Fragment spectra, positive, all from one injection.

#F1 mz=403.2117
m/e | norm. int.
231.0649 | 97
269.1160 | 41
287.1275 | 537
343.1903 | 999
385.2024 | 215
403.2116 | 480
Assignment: Tentatively CCCCC(CC(=O)O)c1c2c(c(O)c3c1OC(C)C(C)C3=O)C=CC(C)(C)O2 or a related isomer (C23H30O6, [M+H]+). Class: Benzopyrans. (p = 0.52). Retention time: 14.6 min.
Annotated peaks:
- 403.2116 = precursor
- 343.1903 = C21H27O4+
- 287.1275 = C17H19O4+
- 231.0649 = C13H11O4+
Candidates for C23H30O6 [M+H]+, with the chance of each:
- CCCCC(CC(=O)O)c1c2c(c(O)c3c1OC(C)C(C)C3=O)C=CC(C)(C)O2 0.28
- CCCCC(CC(=O)O)c1c(O)c2c(c3c1OC(C)(C)C=C3)OC(C)C(C)C2=O 0.12
- not listed 0.60

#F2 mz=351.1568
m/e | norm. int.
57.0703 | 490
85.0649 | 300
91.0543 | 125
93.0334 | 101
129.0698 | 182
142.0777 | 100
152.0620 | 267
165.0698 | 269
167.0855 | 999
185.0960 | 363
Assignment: Tentative composition C20H24NaO4+. (p = 0.52). Retention time: 15.2 min.
Annotated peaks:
- 185.0960 = C13H13O+
- 167.0855 = C13H11+
- 165.0698 = C13H9+
- 152.0620 = C12H8+•
- 129.0698 = C10H9+
- 93.0334 = C6H5O+
- 91.0543 = C7H7+
- 85.0649 = C5H9O+
- 57.0703 = C4H9+

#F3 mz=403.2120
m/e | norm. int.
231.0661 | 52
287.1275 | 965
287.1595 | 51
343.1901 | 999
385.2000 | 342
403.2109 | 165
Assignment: Tentatively CCCCC(CC(=O)O)c1c2c(c(O)c3c1OC(C)C(C)C3=O)C=CC(C)(C)O2 or a related isomer (C23H30O6, [M+H]+). Class: Benzopyrans. (p = 0.52). Retention time: 14.1 min.
Annotated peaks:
- 403.2109 = precursor
- 385.2000 = C23H29O5+
- 343.1901 = C21H27O4+
- 287.1275 = C17H19O4+
- 231.0661 = C13H11O4+
Candidates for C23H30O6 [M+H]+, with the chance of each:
- CCCCC(CC(=O)O)c1c2c(c(O)c3c1OC(C)C(C)C3=O)C=CC(C)(C)O2 0.21
- CCCCC(CC(=O)O)c1c(O)c2c(c3c1OC(C)(C)C=C3)OC(C)C(C)C2=O 0.12
- not listed 0.67

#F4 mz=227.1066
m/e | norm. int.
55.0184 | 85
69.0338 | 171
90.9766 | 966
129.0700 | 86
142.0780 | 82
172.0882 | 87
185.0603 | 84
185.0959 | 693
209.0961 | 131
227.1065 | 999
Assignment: Ion formula C15H15O2+; adduct and structure open. (p = 0.99). Retention time: 15.3 min.
Annotated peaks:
- 227.1065 = precursor
- 209.0961 = C15H13O+
- 185.0959 = C13H13O+
- 185.0603 = C12H9O2+
- 129.0700 = C10H9+
- 69.0338 = C4H5O+
- 55.0184 = C3H3O+
Candidates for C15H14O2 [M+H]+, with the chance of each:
- 1-(3,8-dihydro-2H-cyclohepta[b][1]benzofuran-1-yl)ethanone, CC(=O)C1=c2c3c(oc2=CCC1)C=CCC=C3 0.06
- 4-(6-methoxynaphthalen-2-yl)but-3-en-2-one, COc1ccc2cc(C=CC(C)=O)ccc2c1 0.04
- not listed 0.90

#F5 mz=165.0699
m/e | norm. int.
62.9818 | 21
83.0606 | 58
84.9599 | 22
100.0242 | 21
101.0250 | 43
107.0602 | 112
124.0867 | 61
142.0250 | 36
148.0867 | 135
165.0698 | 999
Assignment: Not annotated. Retention time: 15.2 min.

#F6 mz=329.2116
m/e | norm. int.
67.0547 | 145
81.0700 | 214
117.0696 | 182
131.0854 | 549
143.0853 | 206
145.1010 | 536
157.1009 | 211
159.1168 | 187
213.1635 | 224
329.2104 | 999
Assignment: Tentative composition C21H29O3+. This spectrum alone may not be enough to confirm it. (p = 0.57). Retention time: 14.7 min.
Annotated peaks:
- 329.2104 = precursor
- 213.1635 = C16H21+
- 159.1168 = C12H15+
- 157.1009 = C12H13+
- 145.1010 = C11H13+
- 143.0853 = C11H11+
- 131.0854 = C10H11+
- 117.0696 = C9H9+
- 81.0700 = C6H9+
- 67.0547 = C5H7+

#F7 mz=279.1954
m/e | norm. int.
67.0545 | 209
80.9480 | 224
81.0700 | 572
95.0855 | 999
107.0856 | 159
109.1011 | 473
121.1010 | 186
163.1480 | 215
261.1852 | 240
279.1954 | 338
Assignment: Tentative composition C17H27O3+. This spectrum alone may not be enough to confirm it. (p = 0.70). Retention time: 15.0 min.
Annotated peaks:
- 279.1954 = precursor
- 261.1852 = C17H25O2+
- 163.1480 = C12H19+
- 121.1010 = C9H13+
- 109.1011 = C8H13+
- 107.0856 = C8H11+
- 95.0855 = C7H11+
- 81.0700 = C6H9+
- 67.0545 = C5H7+

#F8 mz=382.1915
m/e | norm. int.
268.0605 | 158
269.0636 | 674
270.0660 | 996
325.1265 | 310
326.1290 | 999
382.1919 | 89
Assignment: Tentative composition C25H24N3O+. (p = 0.66). Retention time: 12.8 min.
Annotated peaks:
- 382.1919 = precursor
- 326.1290 = C21H16N3O+

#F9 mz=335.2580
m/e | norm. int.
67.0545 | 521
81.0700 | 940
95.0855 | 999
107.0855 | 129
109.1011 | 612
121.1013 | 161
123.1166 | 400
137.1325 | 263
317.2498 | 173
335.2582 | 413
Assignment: A weak lead: MG 18:3, C21H36O4, [M+H-H2O]+. (p = 0.64). Retention time: 15.0 min.
Annotated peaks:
- 335.2582 = precursor
- 137.1325 = C10H17+
- 123.1166 = C9H15+
- 121.1013 = C9H13+
- 109.1011 = C8H13+
- 107.0855 = C8H11+
- 95.0855 = C7H11+
- 81.0700 = C6H9+
- 67.0545 = C5H7+

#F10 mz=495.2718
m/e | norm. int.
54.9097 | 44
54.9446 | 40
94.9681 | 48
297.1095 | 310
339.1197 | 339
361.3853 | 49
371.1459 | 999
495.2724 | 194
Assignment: Tentative composition C28H40NaO6+. (p = 0.83). Retention time: 15.1 min.
Annotated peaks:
- 495.2724 = precursor
- 371.1459 = C19H24NaO6+
- 339.1197 = C18H20NaO5+
- 297.1095 = C16H18NaO4+

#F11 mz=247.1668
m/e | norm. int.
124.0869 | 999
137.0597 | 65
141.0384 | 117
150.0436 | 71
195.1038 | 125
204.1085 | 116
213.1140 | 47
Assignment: Tentative composition C12H19N6+. This spectrum alone may not be enough to confirm it. (p = 0.77). Retention time: 15.8 min.
Annotated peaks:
- 124.0869 = C6H10N3+

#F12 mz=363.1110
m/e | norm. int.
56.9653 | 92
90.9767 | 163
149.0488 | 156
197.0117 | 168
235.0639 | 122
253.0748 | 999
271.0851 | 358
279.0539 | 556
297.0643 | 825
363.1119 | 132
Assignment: Reads as metal adduct ion. (p = 0.61). Retention time: 13.3 min.

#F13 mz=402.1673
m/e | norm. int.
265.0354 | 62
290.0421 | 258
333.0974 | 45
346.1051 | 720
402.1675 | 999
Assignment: C23H25NNaO4+; most likely C23H25NO4 as [M+Na]+. No structure assigned. (p = 0.77). Retention time: 12.8 min.
Annotated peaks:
- 402.1675 = precursor
- 346.1051 = C19H17NNaO4+
- 290.0421 = C15H9NNaO4+

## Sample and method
Mass spectrometer: Q Exactive
Study design: A library of natural product samples arranged in multi-well plates was profiled by LC-MS/MS in positive mode on a Q Exactive for GNPS spectral library building. No treatment comparison is designed.
Preparation in this study: Natural product library plates analysed by LC-MS/MS, Q Exactive, positive ionisation mode.
Sample: material: natural product library plate; method: Q Exactive, positive mode
Data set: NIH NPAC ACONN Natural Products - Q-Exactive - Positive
